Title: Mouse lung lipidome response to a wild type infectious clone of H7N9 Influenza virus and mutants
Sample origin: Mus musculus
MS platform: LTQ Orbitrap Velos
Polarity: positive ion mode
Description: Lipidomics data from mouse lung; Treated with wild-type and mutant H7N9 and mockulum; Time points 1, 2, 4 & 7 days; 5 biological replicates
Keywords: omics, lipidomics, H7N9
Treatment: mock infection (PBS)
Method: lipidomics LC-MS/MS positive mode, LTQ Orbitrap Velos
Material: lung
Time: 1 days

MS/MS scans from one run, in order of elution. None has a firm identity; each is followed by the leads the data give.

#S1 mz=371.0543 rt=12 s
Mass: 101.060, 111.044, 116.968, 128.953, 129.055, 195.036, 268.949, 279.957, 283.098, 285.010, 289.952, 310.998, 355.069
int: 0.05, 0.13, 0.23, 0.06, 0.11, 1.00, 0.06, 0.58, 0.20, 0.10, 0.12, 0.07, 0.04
Reads as metal adduct ion. A better scan would help confirm this. Confidence 0.74.

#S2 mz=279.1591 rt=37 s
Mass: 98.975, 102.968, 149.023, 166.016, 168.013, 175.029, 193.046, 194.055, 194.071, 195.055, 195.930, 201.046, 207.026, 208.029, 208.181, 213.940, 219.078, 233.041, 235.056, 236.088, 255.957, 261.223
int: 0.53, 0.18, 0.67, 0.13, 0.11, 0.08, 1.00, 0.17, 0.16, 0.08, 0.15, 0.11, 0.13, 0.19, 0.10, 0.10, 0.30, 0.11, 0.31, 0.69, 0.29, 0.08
Tentative composition C16H23O4+. A better scan would help confirm this.

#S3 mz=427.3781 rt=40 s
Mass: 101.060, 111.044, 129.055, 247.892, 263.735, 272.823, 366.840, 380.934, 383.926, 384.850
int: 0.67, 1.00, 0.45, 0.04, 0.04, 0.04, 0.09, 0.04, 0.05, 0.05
C26H51O4+; most likely C26H50O4 as [M+H]+. No structure assigned. Class: Fatty Acyls. Confidence 0.97.
Assigned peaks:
- 101.060 = C5H9O2+
- 111.044 = C6H7O2+
- 129.055 = C6H9O3+
Structure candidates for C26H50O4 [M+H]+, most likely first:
- bis(8-methylnonyl) hexanedioate, CC(C)CCCCCCCOC(=O)CCCCC(=O)OCCCCCCCC(C)C, p=0.21
- didecyl hexanedioate, CCCCCCCCCCOC(=O)CCCCC(=O)OCCCCCCCCCC, p=0.08
- bis(5-methyl-2-propan-2-ylhexyl) hexanedioate, CC(C)CCC(COC(=O)CCCCC(=O)OCC(CCC(C)C)C(C)C)C(C)C, p=0.03
- other, p=0.68

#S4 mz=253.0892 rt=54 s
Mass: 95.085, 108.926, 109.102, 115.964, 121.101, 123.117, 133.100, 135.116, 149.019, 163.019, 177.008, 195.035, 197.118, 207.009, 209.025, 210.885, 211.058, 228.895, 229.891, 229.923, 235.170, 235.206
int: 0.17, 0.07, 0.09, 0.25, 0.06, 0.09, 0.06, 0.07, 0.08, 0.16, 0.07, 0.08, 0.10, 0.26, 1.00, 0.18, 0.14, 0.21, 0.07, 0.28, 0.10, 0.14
Small ions: 135.116 C10H15+, 123.117 C9H15+, 121.101 C9H13+, 109.102 C8H13+, 95.085 C7H11+.

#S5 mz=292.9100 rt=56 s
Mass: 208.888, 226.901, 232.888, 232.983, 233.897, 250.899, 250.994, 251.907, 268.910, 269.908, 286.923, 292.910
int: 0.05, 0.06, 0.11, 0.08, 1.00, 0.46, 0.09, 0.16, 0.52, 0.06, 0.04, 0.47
Reads as inorganic or metal-containing ion. Confidence 0.80.

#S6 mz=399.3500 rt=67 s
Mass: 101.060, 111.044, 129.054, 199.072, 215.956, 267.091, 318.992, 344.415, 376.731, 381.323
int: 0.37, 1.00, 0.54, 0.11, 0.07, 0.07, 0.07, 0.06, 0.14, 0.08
Small ions: 111.044 C6H7O2+, 101.060 C5H9O2+.

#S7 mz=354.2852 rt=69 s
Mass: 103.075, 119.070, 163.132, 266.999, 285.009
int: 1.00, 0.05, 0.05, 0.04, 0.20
Small ions: 163.132 C8H19O3+, 119.070 C5H11O3+, 103.075 C5H11O2+.

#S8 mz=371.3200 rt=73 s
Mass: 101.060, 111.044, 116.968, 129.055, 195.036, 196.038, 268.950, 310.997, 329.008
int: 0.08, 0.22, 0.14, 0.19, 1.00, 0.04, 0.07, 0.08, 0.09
Small ions: 129.055 C6H9O3+, 111.044 C6H7O2+, 101.060 C5H9O2+.

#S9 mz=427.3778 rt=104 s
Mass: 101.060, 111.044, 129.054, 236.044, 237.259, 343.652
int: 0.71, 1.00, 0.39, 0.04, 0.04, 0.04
C26H51O4+; most likely C26H50O4 as [M+H]+. No structure assigned. Confidence 0.98.
Assigned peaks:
- 101.060 = C5H9O2+
- 111.044 = C6H7O2+
- 129.054 = C6H9O3+
Structure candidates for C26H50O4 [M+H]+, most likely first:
- bis(8-methylnonyl) hexanedioate, CC(C)CCCCCCCOC(=O)CCCCC(=O)OCCCCCCCC(C)C, p=0.21
- didecyl hexanedioate, CCCCCCCCCCOC(=O)CCCCC(=O)OCCCCCCCCCC, p=0.08
- bis(5-methyl-2-propan-2-ylhexyl) hexanedioate, CC(C)CCC(COC(=O)CCCCC(=O)OCC(CCC(C)C)C(C)C)C(C)C, p=0.03
- other, p=0.68

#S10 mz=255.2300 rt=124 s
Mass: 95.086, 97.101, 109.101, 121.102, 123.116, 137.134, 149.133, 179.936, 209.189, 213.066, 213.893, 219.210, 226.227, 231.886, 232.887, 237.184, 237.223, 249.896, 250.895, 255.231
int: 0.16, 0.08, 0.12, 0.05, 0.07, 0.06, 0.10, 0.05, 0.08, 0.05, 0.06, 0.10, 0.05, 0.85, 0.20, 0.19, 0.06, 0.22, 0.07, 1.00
Mass differences fit 2 H2O to 219.210. Small ions: 123.116 C9H15+, 109.101 C8H13+, 97.101 C7H13+.

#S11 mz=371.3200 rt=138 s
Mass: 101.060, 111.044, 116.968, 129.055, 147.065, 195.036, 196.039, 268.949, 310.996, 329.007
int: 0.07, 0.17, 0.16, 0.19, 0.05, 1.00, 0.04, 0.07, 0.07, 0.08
Small ions: 129.055 C6H9O3+, 111.044 C6H7O2+, 101.060 C5H9O2+.

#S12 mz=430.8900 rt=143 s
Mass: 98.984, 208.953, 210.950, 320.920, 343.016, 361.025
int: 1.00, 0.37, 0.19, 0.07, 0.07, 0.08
Reads as inorganic or metal-containing ion. Confidence 0.80.

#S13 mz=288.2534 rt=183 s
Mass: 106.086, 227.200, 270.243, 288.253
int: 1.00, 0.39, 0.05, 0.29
Likely Lauryl diethanolamide, CCCCCCCCCCCC(=O)N(CCO)CCO or a close isomer (C16H33NO3, [M+H]+). Confidence 0.83.
Assigned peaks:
- 106.086 = C4H12NO2+
- 227.200 = C14H27O2+ (C2H7NO lost)
- 270.243 = C16H32NO2+ (H2O lost)
- 288.253 = C16H34NO3+ (precursor)
Structure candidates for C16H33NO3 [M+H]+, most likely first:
- Lauryl diethanolamide, CCCCCCCCCCCC(=O)N(CCO)CCO, p=0.43
- other, p=0.57

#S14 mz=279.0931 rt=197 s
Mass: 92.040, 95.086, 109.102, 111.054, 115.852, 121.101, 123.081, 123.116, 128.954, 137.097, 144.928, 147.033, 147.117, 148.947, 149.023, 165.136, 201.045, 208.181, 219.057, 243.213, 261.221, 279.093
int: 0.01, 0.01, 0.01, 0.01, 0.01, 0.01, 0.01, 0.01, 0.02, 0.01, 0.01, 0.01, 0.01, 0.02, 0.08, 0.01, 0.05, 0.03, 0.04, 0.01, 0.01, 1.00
Tentative composition C18H16OP+.

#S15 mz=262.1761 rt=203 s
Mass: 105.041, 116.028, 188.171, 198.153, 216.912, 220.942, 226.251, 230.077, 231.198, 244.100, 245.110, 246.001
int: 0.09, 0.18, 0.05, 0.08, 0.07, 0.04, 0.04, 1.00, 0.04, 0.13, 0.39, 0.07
Tentative composition C11H24N3O4+. A better scan would help confirm this. Some main peaks are unassigned, so the spectrum may be mixed.

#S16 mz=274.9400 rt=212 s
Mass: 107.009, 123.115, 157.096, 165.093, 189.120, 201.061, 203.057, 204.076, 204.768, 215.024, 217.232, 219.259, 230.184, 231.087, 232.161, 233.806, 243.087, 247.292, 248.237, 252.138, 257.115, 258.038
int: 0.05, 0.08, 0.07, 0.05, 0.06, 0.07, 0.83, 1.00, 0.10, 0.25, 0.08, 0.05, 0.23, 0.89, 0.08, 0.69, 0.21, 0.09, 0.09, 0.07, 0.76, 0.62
Reads as inorganic or metal-containing ion. A better scan would help confirm this. Confidence 0.78.

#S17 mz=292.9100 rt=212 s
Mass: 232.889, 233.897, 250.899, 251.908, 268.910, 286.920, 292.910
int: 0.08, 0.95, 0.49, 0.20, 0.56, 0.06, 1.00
Reads as inorganic or metal-containing ion. Confidence 0.80.

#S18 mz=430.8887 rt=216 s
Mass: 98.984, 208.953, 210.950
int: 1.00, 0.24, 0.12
Reads as inorganic or metal-containing ion. Confidence 0.80.

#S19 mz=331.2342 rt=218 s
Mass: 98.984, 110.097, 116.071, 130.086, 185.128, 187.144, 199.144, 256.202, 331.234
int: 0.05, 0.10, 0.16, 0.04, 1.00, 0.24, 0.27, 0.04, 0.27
Small ions: 116.071 C5H10NO2+, 110.097 C7H12N+. Ranked ion formulas (unconfirmed): C15H31N4O4+ (95% of fragment height).

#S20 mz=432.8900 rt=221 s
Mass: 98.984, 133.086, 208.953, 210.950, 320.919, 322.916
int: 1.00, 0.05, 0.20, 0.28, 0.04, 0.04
Reads as inorganic or metal-containing ion. Confidence 0.80.

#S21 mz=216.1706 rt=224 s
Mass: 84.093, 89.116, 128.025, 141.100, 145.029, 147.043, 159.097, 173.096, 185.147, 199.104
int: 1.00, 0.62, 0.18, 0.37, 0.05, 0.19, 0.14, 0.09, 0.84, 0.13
The ion is C10H22N3O2+. A better scan would help confirm this. Some main peaks are unassigned, so the spectrum may be mixed.

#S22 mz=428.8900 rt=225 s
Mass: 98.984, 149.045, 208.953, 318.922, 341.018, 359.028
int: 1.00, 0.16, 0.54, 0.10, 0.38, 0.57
[M+H]+ of C9H15Cl6O4P; best candidate, uncertain: Tris(1,3-dichloro-2-propyl) phosphate, O=P(OC(CCl)CCl)(OC(CCl)CCl)OC(CCl)CCl. Class: Organic phosphoric acids and derivatives. Confidence 0.62.
Assigned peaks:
- 208.953 = C3H8Cl2O4P+
Structure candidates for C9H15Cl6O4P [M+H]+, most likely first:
- Tris(1,3-dichloro-2-propyl) phosphate, O=P(OC(CCl)CCl)(OC(CCl)CCl)OC(CCl)CCl, p=0.62
- tris(2,3-dichloropropyl) phosphate, O=P(OCC(Cl)CCl)(OCC(Cl)CCl)OCC(Cl)CCl, p=0.06
- tris(1,1-dichloropropan-2-yl) phosphate, CC(OP(=O)(OC(C)C(Cl)Cl)OC(C)C(Cl)Cl)C(Cl)Cl, p=0.05
- tris(1,2-dichloropropyl) phosphate, CC(Cl)C(Cl)OP(=O)(OC(Cl)C(C)Cl)OC(Cl)C(C)Cl, p=0.04
- bis(1,3-dichloropropan-2-yl) 2,3-dichloropropyl phosphate, O=P(OCC(Cl)CCl)(OC(CCl)CCl)OC(CCl)CCl, p=0.03
- other, p=0.20
